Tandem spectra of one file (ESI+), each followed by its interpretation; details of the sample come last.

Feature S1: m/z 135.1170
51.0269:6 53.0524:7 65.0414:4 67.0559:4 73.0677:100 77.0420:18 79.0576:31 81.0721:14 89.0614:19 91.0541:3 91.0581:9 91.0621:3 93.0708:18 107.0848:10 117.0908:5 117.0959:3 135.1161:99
Ion formula probably C10H15+. Much of the strong signal is not assigned to this ion. RT 656 s.

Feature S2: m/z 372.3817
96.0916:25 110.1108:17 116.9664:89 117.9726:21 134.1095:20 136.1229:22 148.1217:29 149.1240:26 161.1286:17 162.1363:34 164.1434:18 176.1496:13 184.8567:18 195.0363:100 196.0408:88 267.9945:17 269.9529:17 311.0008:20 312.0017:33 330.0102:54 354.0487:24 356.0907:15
By mass alone: 164.1434 C11H18N+, 161.1286 C7H17N2O2+. RT 659 s.

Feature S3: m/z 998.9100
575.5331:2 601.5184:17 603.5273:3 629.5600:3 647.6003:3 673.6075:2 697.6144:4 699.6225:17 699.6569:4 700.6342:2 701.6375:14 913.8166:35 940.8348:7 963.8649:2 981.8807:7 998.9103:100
Ion formula C64H120NO6+; adduct and structure open. A better scan would help confirm this. RT 673 s.

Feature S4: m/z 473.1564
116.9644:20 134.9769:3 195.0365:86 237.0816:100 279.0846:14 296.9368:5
Possibly a dimer of the ion at 237.0816. RT 694 s.

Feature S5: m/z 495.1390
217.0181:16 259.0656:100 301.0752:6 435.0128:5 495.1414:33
Ranked ion formulas (unconfirmed): C21H29NaO10P+ (score 0.16, explains 89%). RT 698 s.

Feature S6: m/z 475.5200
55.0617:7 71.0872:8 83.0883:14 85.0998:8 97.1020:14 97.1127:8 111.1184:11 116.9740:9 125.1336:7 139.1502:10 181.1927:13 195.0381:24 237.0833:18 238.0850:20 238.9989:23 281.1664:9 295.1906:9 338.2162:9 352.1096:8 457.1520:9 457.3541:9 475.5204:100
By mass alone: 97.1020 C7H13+. RT 720 s.

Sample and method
Organism or sample type: Homo sapiens
Study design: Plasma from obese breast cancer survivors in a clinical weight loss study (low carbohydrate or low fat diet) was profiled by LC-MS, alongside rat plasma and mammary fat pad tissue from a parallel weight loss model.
This injection: material: plasma; method: QTOF positive mode
Project: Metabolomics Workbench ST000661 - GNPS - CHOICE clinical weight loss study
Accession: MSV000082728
